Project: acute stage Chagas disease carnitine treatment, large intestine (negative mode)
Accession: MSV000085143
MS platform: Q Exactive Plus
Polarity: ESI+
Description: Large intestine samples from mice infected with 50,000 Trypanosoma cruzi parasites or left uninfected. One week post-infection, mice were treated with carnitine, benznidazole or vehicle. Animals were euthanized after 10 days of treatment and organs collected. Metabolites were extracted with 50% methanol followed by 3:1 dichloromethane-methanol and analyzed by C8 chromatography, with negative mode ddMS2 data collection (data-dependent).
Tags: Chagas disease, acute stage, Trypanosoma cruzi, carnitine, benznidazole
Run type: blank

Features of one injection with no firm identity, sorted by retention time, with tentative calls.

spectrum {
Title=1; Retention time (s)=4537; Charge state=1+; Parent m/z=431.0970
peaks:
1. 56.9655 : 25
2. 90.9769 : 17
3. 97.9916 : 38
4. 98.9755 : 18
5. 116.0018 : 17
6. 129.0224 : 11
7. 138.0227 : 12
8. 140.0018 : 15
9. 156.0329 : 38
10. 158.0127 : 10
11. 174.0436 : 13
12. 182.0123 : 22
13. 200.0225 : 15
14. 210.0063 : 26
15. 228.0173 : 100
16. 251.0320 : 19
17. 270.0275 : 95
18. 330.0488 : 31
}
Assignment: Reads as calcium adduct ion (CaC15H23N2O10+). (p = 0.52)

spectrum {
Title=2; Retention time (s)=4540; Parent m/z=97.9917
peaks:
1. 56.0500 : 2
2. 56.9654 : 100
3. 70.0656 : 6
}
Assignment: Reads as inorganic or metal-containing ion. A better scan would help confirm this. (p = 0.78)

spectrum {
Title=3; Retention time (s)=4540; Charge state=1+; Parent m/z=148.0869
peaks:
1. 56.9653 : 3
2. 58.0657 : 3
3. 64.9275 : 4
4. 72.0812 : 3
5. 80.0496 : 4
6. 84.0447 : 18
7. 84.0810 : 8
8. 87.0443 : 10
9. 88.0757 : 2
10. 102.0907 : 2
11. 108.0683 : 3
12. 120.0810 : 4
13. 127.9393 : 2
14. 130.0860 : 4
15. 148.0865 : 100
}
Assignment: Best ion formula, uncertain: C8H10N3+.

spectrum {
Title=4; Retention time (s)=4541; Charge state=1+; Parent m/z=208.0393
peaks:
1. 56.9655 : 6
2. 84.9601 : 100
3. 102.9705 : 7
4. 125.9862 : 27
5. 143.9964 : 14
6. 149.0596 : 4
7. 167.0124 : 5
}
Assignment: Reads as inorganic or metal-containing ion. (p = 0.80)

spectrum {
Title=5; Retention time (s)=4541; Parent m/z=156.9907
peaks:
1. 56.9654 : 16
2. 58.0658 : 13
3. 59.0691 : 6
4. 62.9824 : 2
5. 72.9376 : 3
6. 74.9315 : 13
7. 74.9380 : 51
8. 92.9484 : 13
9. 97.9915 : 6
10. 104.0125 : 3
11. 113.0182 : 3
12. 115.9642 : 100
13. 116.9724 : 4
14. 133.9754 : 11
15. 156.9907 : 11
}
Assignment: Reads as inorganic or metal-containing ion. (p = 0.80)

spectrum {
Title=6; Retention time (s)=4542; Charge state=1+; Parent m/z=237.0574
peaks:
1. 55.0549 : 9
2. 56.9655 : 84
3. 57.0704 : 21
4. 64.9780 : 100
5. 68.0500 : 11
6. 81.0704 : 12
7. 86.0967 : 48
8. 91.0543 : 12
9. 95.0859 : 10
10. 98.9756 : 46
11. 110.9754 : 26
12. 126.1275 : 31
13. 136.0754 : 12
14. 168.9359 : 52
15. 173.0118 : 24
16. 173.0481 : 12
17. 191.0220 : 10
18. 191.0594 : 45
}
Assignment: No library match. Formula: undetermined. Small ions: 95.0859 C7H11+, 91.0543 C7H7+.

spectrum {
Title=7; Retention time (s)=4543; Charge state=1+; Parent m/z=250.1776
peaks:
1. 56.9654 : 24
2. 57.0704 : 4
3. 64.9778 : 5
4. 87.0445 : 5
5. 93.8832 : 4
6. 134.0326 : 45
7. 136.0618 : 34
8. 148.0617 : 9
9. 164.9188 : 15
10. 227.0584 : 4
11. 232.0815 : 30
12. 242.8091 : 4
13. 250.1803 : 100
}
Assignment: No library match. Formula: undetermined. Small ions: 148.0617 C6H6N5+, 136.0618 C5H6N5+, 87.0445 C4H7O2+.

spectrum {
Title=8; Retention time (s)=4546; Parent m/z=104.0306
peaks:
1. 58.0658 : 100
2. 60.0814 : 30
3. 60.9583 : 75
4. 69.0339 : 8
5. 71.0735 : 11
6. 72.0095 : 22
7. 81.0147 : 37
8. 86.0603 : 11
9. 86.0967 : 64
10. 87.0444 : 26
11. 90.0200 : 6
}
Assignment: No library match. Formula: undetermined.

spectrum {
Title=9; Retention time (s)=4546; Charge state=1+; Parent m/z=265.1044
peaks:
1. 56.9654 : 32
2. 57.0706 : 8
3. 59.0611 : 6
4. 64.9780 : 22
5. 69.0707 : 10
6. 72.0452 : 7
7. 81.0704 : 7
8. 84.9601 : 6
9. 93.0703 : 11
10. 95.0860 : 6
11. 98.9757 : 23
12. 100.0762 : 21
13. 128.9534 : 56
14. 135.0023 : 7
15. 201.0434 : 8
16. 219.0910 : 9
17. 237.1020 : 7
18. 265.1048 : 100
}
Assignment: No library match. Formula: undetermined. Small ions: 95.0860 C7H11+, 93.0703 C7H9+.

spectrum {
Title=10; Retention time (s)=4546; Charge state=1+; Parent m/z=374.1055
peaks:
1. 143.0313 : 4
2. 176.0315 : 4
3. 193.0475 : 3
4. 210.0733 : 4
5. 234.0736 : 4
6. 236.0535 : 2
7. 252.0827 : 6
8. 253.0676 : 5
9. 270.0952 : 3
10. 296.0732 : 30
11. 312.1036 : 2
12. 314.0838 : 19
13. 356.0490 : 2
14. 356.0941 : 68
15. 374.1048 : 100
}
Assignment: Likely formula C13H21NO10 ([M+Na]+, ion C13H21NNaO10+).

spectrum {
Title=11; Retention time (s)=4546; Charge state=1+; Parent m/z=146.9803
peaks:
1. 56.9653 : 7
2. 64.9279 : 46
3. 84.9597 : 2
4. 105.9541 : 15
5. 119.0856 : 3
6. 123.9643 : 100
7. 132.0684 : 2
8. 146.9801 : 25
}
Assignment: Reads as inorganic or metal-containing ion. (p = 0.80)

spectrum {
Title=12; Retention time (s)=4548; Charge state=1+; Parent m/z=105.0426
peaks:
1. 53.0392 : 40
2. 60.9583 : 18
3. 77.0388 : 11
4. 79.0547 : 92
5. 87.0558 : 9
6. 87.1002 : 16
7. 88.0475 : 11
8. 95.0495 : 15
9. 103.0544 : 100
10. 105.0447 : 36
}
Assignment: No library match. Formula: undetermined.

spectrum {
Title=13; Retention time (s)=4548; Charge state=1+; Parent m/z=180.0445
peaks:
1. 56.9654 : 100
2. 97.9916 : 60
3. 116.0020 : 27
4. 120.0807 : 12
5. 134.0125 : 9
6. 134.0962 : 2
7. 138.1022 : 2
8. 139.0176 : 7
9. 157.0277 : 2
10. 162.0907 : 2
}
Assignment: Reads as calcium adduct ion (CaC6H10N3O+). (p = 0.77)

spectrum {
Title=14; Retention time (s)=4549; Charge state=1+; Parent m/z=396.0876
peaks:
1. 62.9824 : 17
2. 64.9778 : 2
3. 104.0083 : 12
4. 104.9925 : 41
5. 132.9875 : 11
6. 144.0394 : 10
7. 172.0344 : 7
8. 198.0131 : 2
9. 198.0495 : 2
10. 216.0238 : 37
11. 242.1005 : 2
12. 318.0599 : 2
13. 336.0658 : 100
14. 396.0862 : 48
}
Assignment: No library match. Formula: undetermined. Neutral losses: C2H4O2 to 336.0658, C6H12O6 to 216.0238.

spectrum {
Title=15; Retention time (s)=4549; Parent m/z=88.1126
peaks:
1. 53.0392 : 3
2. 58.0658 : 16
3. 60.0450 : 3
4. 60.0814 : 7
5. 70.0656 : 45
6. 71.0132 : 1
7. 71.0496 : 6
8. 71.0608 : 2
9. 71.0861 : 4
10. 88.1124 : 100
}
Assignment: Likely formula C5H13N ([M+H]+, ion C5H14N+).

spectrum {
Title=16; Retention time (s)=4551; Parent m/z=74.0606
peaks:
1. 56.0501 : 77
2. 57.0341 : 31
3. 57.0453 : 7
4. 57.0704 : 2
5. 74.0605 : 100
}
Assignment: Best ion formula, uncertain: C3H8NO+. (p = 0.89).
Fragment ions: m/z 56.0501 C3H6N+; m/z 57.0341 C3H5O+; m/z 74.0605 precursor
Structure candidates for C3H7NO [M+H]+, most likely first: 2-aminoprop-2-en-1-ol, C=C(N)CO (0.15); N-Methylacetamide, CNC(C)=O (0.11); Propanamide, CCC(N)=O (0.09); 3-aminoprop-2-en-1-ol, NC=CCO (0.08); Aminoacetone, CC(=O)CN (0.07); none of these (0.50)

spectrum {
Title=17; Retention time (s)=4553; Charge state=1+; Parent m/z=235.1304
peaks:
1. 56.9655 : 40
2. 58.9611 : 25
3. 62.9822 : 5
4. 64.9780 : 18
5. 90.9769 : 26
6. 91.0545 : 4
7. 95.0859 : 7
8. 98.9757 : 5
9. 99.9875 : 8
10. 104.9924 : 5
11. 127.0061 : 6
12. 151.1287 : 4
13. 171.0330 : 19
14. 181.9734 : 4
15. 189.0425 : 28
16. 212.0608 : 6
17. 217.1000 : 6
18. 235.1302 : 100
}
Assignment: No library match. Formula: undetermined. Small ions: 95.0859 C7H11+.

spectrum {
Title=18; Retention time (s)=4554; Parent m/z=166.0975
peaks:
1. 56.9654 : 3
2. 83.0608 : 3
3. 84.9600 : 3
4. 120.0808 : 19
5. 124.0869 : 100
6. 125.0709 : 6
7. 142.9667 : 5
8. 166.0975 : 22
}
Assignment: Likely formula C8H11N3O ([M+H]+, ion C8H12N3O+). Class: Organonitrogen compounds. (p = 0.87).
Fragment ions: m/z 124.0869 C6H10N3+; m/z 125.0709 C6H9N2O+; m/z 166.0975 precursor

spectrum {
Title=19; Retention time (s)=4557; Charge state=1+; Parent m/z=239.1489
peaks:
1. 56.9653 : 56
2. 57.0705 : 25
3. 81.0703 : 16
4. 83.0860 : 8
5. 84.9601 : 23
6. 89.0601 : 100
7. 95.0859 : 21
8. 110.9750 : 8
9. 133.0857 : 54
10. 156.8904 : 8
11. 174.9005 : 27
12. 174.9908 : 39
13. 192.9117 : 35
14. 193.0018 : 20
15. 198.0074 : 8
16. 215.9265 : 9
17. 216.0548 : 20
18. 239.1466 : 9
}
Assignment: Tentatively pentaethylene glycol, OCCOCCOCCOCCOCCO or a related isomer (C10H22O6, [M+H]+).

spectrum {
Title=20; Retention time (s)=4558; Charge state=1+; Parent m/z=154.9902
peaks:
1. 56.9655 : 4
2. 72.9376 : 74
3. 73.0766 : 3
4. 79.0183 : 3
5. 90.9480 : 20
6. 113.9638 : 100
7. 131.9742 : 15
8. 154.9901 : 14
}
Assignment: Reads as inorganic or metal-containing ion. (p = 0.80)

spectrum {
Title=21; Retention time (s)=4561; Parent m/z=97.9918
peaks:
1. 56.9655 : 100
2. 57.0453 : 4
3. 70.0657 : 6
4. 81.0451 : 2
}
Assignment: Reads as inorganic or metal-containing ion. A better scan would help confirm this. (p = 0.78)

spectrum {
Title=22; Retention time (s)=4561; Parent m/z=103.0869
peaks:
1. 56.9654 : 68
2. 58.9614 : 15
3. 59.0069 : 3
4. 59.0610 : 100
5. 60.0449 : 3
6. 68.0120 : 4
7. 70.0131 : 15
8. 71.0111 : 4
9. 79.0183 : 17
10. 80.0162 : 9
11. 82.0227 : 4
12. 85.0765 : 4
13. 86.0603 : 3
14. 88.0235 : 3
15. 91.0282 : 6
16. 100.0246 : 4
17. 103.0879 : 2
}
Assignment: Best ion formula, uncertain: C4H11N2O+. This ion alone may not settle the call. Much of the strong signal is not assigned to this ion.

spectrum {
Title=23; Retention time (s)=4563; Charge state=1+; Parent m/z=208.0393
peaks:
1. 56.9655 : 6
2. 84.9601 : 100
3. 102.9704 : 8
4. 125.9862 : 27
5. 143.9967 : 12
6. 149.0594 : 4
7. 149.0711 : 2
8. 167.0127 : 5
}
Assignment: Reads as inorganic or metal-containing ion. (p = 0.80)

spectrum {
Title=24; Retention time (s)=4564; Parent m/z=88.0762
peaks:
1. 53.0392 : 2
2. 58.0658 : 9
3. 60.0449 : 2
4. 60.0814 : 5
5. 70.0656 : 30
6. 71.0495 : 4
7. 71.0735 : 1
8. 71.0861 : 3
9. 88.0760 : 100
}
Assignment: Likely formula C4H9NO ([M+H]+, ion C4H10NO+). (p = 0.82).
Fragment ions: m/z 53.0392 C4H5+; m/z 58.0658 C3H8N+; m/z 60.0449 C2H6NO+; m/z 60.0814 C3H10N+; m/z 70.0656 C4H8N+; m/z 71.0495 C4H7O+; m/z 88.0760 precursor
Structure candidates for C4H9NO [M+H]+, most likely first: 2-methylazetidin-2-ol, CC1(O)CCN1 (0.07); 3-aminobut-3-en-2-ol, C=C(N)C(C)O (0.05); 1-imino-2-methylpropan-2-ol, CC(C)(O)C=N (0.03); none of these (0.85)

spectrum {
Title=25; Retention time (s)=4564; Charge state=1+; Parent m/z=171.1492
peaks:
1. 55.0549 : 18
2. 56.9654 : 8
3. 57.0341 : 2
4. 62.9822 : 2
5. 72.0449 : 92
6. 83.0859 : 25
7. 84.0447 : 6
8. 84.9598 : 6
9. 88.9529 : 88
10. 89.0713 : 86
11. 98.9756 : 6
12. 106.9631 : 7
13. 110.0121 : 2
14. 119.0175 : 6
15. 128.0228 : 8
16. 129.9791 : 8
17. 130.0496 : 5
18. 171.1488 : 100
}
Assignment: Likely formula C9H18N2O ([M+H]+, ion C9H19N2O+). (p = 0.90).
Fragment ions: m/z 55.0549 C4H7+; m/z 72.0449 C3H6NO+; m/z 83.0859 C6H11+; m/z 84.0447 C4H6NO+; m/z 89.0713 C3H9N2O+; m/z 171.1488 precursor
Structure candidates for C9H18N2O [M+H]+, most likely first: 3-Cyclohexyl-1,1-dimethylurea, CN(C)C(=O)NC1CCCCC1 (0.28); none of these (0.72)
